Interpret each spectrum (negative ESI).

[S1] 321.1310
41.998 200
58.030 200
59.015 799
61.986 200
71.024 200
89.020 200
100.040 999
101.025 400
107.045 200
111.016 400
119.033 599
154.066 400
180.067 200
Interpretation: Peaks explained: 119.033 C4H7O4-, 100.040 C4H6NO2-, 59.015 C2H3O2-. Tentative composition C12H21N2O8-. Observed at 392 s.

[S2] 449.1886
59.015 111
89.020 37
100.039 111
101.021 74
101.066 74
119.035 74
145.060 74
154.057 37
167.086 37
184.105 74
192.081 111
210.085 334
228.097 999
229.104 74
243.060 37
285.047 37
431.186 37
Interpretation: Main product ions: 228.097 C9H14N3O4-, 192.081 C14H10N-, 59.015 C2H3O2-. Tentative composition C17H29N4O10-. Observed at 393 s.

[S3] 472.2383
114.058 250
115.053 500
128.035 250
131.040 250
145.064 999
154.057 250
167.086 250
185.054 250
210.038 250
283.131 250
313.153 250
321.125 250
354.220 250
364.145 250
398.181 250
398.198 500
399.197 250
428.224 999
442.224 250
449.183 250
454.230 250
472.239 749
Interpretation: Neutral losses: H2O to 454.230, CH2O to 442.224. Observed at 393 s.

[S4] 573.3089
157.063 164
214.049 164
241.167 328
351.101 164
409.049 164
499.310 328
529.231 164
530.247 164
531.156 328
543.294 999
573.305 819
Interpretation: Neutral losses: CH2O to 543.294, C2H2O3 to 499.310. Observed at 393 s.

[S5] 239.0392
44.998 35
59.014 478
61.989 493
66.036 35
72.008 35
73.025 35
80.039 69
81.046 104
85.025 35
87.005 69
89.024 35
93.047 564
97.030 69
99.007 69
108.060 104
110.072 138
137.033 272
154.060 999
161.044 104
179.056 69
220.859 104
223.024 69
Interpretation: Tentative composition C7H11O9-. This ion alone may not settle the call. Some main peaks are unassigned, so the spectrum may be mixed. Observed at 394 s.

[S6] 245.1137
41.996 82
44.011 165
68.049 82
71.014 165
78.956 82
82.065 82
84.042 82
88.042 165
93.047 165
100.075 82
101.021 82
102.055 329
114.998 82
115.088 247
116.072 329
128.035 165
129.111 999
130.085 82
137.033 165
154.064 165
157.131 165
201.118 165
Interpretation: Neutral losses: C5H7NO3 to 116.072. Ion C10H17N2O5-, likely [M-H]- of C10H18N2O5; structure open. Likely class: Carboxylic acids and derivatives. A better scan would help confirm this. Observed at 394 s.

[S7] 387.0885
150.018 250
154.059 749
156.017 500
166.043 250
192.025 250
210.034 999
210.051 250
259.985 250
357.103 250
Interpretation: Unknown. Observed at 394 s.

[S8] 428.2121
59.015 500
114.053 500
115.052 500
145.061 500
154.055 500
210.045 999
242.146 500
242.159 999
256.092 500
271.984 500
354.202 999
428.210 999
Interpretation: Ion C18H30N5O7-, likely [M-H]- of C18H31N5O7; structure open. A better scan would help confirm this. The spectrum may be mixed. Observed at 394 s.

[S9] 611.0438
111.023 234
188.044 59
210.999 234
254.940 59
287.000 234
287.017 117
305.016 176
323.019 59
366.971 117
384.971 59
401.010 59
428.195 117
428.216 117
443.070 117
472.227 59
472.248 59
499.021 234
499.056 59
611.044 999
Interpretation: Tentative composition C18H21N4O16P2-. Observed at 395 s.

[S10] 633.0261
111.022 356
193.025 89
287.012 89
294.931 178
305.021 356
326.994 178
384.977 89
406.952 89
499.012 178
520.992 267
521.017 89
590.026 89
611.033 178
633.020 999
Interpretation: Tentatively O=c1ccn(C2OC3COP(=O)(O)OC4C(COP(=O)(O)OC3C2O)OC(n2ccc(=O)[nH]c2=O)C4O)c(=O)[nH]1 (C18H22N4O16P2, [M+Na-2H]-). This ion alone may not settle the call. Observed at 395 s.

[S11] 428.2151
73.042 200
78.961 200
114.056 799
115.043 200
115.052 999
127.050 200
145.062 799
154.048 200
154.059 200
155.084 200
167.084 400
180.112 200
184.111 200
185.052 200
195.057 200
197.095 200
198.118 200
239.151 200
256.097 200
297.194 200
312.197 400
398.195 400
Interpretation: Ion C18H30N5O7-, likely [M-H]- of C18H31N5O7; structure open. A better scan would help confirm this. Observed at 395 s.

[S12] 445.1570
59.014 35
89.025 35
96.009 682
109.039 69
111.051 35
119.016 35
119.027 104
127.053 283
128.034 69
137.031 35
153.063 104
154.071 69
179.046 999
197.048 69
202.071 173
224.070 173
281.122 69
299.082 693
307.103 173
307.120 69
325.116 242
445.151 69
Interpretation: Reads as metal adduct ion. Observed at 396 s.

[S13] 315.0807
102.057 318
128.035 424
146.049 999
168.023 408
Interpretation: By mass alone: 102.057 C4H8NO2-. Ranked ion formulas (unconfirmed): C16H15N2O3S- (97% of fragment height). The first would be C16H16N2O3S as [M-H]-. Observed at 397 s.

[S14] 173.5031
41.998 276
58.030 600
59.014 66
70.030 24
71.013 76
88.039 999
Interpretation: No annotation. Observed at 397 s.

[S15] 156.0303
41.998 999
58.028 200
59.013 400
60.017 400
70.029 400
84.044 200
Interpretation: Neutral losses: C3H2O3 to 70.029. Peaks explained: 84.044 C4H6NO-, 70.029 C3H4NO-, 59.013 C2H3O2-, 58.028 C2H4NO-, 41.998 CNO-. Ion C6H6NO4-, likely [M-H]- of C6H7NO4; structure open. Observed at 399 s.
Possible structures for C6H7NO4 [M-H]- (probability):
- 6% CC(=O)NC(=O)C=CC(=O)O (in silico)
- 5% N-(2,5-dioxooxolan-3-yl)acetamide, CC(=O)NC1CC(=O)OC1=O
- 5% CC(=O)N1C(=O)CC1C(=O)O (in silico)
- 84% not listed

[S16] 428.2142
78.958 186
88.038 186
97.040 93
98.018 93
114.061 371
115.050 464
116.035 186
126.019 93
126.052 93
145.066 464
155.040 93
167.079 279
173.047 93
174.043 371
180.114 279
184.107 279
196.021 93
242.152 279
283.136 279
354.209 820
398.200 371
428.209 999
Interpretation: Neutral losses: CH2O to 398.200. By mass alone: 116.035 C4H6NO3-. Observed at 399 s.

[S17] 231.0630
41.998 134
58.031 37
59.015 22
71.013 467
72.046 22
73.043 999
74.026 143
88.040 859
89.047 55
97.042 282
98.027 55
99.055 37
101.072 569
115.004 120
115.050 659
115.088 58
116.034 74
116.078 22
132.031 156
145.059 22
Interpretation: Composition C8H11N2O6-; not identified further. Likely class: Carboxylic acids and derivatives. Observed at 399 s.

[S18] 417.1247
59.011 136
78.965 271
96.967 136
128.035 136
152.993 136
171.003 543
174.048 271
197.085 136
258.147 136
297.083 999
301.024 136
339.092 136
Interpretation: Ranked ion formulas (unconfirmed): C15H21N4O10- (84% of fragment height). Observed at 399 s.

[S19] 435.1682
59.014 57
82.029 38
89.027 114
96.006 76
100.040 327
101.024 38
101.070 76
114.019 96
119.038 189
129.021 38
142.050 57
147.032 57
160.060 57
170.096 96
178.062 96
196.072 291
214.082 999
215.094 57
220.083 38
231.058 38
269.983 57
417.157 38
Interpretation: By mass alone: 114.019 C4H4NO3-, 101.070 C4H9N2O-, 59.014 C2H3O2-. Ranked ion formulas (unconfirmed): C23H23N4O5- (96% of fragment height). Observed at 401 s.

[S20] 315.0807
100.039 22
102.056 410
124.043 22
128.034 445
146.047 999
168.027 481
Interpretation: Ranked ion formulas (unconfirmed): C16H15N2O3S- (100% of fragment height). The first would be C16H16N2O3S as [M-H]-. Assuming C16H15N2O3S-: main product ions: 128.034 C5H6NO3-, 102.056 C4H8NO2-. Observed at 402 s.

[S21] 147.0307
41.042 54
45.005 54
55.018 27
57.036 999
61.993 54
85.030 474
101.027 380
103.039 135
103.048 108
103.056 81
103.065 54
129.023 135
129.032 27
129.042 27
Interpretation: Composition C5H7O5-; not identified further. A better scan would help confirm this. Observed at 403 s.

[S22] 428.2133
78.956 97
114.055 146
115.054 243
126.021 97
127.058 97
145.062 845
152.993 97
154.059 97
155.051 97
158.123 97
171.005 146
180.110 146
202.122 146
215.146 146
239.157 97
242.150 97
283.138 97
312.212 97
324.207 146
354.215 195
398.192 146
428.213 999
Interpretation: Neutral losses: C2H2O3 to 354.215. Ion C18H30N5O7-, likely [M-H]- of C18H31N5O7; structure open. A better scan would help confirm this. Observed at 404 s.

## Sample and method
Sample origin: Homo sapiens
Mass spectrometer: ABI Sciex 6600 TripleTOF
Sample metadata: genotype: circLARP2 knockout; material: Cultured cells; strain: PLC/PRF/5 (PLC) hepatocellular carcinoma cell line; chromatography: HILIC; ACQUITY UPLC BEH Amide (100 x 2.1mm,1.7um)
Title: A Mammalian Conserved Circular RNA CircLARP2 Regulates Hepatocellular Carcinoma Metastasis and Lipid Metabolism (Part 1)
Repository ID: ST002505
